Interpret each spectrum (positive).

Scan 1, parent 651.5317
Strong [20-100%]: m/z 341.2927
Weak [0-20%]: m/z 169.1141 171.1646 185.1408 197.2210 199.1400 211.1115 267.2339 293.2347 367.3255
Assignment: Ion formula C43H71O4+; adduct and structure open. A better scan would help confirm this. Some main peaks are unassigned, so the spectrum may be mixed. Eluted at 48.1 min.

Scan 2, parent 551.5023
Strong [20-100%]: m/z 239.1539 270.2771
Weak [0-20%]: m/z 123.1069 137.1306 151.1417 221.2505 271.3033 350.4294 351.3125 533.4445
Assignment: Ion formula C35H67O4+; adduct and structure open. A better scan would help confirm this. Eluted at 48.4 min.

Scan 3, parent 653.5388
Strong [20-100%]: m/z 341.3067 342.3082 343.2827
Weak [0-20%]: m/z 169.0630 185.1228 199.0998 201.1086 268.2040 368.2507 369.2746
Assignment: Best ion formula, uncertain: C43H71O4+. What was isolated is the M+2 isotope of that ion. Eluted at 48.5 min.

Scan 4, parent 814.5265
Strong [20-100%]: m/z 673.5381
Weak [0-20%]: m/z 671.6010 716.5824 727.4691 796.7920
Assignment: Best ion formula, uncertain: C47H75NO8P+. What was isolated is the M+2 isotope of that ion. Eluted at 48.7 min.

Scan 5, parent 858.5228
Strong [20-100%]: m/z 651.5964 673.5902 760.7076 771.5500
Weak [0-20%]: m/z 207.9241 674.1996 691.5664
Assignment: Ion C46H78NNaO10P+, likely [M+Na]+ of C46H78NO10P; structure open. Class: Glycerophospholipids. A better scan would help confirm this. Eluted at 48.8 min.

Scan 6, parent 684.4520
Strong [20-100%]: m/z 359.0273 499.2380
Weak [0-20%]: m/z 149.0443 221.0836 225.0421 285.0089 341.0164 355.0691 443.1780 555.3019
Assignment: Reads as siloxane background ion. Eluted at 48.8 min.

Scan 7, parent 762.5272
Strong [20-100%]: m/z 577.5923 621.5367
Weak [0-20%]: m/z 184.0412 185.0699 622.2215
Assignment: Ion formula C40H77NO10P+; adduct and structure open. Class: Glycerophospholipids. A better scan would help confirm this. Eluted at 48.9 min.

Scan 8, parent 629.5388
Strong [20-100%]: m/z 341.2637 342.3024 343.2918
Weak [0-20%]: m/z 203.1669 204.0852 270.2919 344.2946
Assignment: Best ion formula, uncertain: C41H71O4+. What was isolated is the M+2 isotope of that ion. Eluted at 49.0 min.

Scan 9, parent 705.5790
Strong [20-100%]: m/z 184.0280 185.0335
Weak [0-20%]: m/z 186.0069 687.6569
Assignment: Best ion formula, uncertain: C39H80N2O6P+. What was isolated is the M+2 isotope of that ion. Eluted at 49.6 min.

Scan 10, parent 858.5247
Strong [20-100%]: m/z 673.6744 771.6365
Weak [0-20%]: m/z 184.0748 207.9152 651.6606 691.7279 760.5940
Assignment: Ion formula C46H78NNaO10P+; adduct and structure open. A better scan would help confirm this. Some main peaks are unassigned, so the spectrum may be mixed. Eluted at 49.8 min.

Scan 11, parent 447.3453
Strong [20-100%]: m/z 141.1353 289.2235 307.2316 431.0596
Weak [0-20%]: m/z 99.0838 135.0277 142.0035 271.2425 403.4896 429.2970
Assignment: Best ion formula, uncertain: C28H47O4+. Some main peaks are unassigned, so the spectrum may be mixed. Eluted at 50.0 min.

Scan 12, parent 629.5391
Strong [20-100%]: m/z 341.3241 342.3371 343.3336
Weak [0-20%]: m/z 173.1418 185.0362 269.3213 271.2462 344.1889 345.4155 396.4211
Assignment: Best ion formula, uncertain: C41H71O4+. What was isolated is the M+2 isotope of that ion. Eluted at 50.1 min.

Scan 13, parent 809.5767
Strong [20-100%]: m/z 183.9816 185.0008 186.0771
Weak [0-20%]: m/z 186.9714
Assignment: Best ion formula, uncertain: C45H82N2O8P+. Some main peaks are unassigned, so the spectrum may be mixed. Eluted at 50.3 min.

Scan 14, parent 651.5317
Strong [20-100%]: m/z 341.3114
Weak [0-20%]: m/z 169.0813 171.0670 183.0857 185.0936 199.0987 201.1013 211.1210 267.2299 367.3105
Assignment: Ion formula C43H71O4+; adduct and structure open. A better scan would help confirm this. Some main peaks are unassigned, so the spectrum may be mixed. Eluted at 50.3 min.

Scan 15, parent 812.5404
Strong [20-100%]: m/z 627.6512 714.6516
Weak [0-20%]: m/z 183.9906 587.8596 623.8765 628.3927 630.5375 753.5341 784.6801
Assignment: Ion formula C44H79NO10P+; adduct and structure open. A better scan would help confirm this. Some main peaks are unassigned, so the spectrum may be mixed. Eluted at 50.8 min.

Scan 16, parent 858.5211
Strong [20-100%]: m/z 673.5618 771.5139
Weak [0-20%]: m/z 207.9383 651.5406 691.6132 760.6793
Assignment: Ion formula C46H78NNaO10P+; adduct and structure open. A better scan would help confirm this. Eluted at 50.9 min.

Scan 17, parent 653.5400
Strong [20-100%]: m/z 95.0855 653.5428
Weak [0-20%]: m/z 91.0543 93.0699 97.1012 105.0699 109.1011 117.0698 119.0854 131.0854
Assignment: Fragments with one fitting formula: 131.0854 C10H11+, 119.0854 C9H11+, 109.1011 C8H13+, 95.0855 C7H11+, 91.0543 C7H7+. Commonly read as 91.0543 (benzyl or tropylium), though other structures fit. Eluted at 51.0 min.

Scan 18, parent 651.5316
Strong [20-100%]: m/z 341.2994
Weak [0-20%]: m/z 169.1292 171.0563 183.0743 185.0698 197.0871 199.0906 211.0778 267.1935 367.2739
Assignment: Ion formula C43H71O4+; adduct and structure open. A better scan would help confirm this. Some main peaks are unassigned, so the spectrum may be mixed. Eluted at 51.3 min.

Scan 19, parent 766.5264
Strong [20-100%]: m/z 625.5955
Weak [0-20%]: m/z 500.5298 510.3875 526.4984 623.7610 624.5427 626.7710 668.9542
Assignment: Ion formula C43H75NO8P+; adduct and structure open. What was isolated is the M+2 isotope of that ion. Eluted at 51.9 min.

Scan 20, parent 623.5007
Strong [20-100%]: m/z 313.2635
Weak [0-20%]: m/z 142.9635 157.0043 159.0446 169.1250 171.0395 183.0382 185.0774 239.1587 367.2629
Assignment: Ion formula C41H67O4+; adduct and structure open. A better scan would help confirm this. Some main peaks are unassigned, so the spectrum may be mixed. Eluted at 51.9 min.

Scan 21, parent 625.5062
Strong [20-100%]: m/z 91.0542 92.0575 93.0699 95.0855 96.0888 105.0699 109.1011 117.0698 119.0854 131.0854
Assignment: Fragments with one fitting formula: 117.0698 C9H9+, 105.0699 C8H9+, 95.0855 C7H11+, 93.0699 C7H9+, 91.0542 C7H7+. Commonly read as 91.0542 (benzyl or tropylium), though other structures fit. Eluted at 52.3 min.

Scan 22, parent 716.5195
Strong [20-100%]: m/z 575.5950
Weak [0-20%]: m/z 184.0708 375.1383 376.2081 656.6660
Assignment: Best ion formula, uncertain: C39H75NO8P+. Eluted at 52.6 min.

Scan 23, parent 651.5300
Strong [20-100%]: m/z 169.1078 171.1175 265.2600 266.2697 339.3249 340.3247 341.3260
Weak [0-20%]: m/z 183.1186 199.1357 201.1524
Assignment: Ion formula C43H71O4+; adduct and structure open. A better scan would help confirm this. Some main peaks are unassigned, so the spectrum may be mixed. Eluted at 52.7 min.

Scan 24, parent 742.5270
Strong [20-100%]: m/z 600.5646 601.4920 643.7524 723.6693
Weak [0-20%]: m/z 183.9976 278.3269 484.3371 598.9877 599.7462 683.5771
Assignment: Best ion formula, uncertain: C41H75NO8P+. Eluted at 52.7 min.

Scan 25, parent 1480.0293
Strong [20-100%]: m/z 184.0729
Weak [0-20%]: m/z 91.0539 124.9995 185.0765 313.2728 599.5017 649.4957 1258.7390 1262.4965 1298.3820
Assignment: Probably PE 36:4, C41H74NO8P, as [2M+H]+. Another ion of the same compound would help confirm this. Eluted at 52.8 min.

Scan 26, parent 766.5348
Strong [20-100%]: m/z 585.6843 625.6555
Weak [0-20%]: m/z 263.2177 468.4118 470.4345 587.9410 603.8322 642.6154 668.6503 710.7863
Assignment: Ion formula C43H77NO8P+; adduct and structure open. A better scan would help confirm this. Some main peaks are unassigned, so the spectrum may be mixed. Eluted at 53.1 min.

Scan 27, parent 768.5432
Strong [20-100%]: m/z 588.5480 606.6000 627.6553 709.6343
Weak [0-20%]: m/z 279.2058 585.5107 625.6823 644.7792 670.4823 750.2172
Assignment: Best ion formula, uncertain: C43H77NO8P+. What was isolated is the M+2 isotope of that ion. Eluted at 53.2 min.

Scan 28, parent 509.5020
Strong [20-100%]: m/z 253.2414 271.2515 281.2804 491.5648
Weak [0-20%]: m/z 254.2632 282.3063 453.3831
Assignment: Ion formula C32H65N2O2+; adduct and structure open. A better scan would help confirm this. Some main peaks are unassigned, so the spectrum may be mixed. Eluted at 53.7 min.

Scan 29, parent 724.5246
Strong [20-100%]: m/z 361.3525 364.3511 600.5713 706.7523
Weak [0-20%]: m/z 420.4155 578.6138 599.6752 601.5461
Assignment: Best ion formula, uncertain: C41H75NO7P+. A better scan would help confirm this. Some main peaks are unassigned, so the spectrum may be mixed. Eluted at 54.7 min.

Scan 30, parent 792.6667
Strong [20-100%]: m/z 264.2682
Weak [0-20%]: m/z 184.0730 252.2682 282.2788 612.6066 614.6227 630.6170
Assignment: Assigned ions: 264.2682 C18H34N+, 252.2682 C17H34N+. Tentatively the lipid HexCer 42:2;O2 (C48H91NO8, [M+H-H2O]+). Eluted at 55.0 min.

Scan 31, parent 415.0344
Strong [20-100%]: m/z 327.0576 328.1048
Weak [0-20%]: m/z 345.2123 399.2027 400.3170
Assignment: Reads as inorganic or metal-containing ion. A better scan would help confirm this. Eluted at 55.1 min.

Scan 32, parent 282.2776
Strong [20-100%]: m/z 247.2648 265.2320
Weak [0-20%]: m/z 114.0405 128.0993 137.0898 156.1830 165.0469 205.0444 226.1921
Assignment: Ion formula C18H36NO+; adduct and structure open. A better scan would help confirm this. Some main peaks are unassigned, so the spectrum may be mixed. Eluted at 55.1 min.

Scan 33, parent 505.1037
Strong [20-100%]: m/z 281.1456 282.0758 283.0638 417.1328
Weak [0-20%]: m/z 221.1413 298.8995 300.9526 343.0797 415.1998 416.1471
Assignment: Reads as siloxane background ion. A better scan would help confirm this. Eluted at 55.2 min.

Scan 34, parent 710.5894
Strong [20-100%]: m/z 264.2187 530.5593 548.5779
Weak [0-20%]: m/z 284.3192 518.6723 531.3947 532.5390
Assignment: Best ion formula, uncertain: C42H80NO7+. A better scan would help confirm this. Eluted at 55.4 min.

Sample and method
Organism: Mus musculus
MS platform: LTQ Orbitrap Velos
Material: brain cortex
Method: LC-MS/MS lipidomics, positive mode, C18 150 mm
Time: 2 days
Strain: C57BL/6J
Extract: MPLEx chloroform/methanol, lipid phase
Treatment: West Nile virus E218A mutant
Study: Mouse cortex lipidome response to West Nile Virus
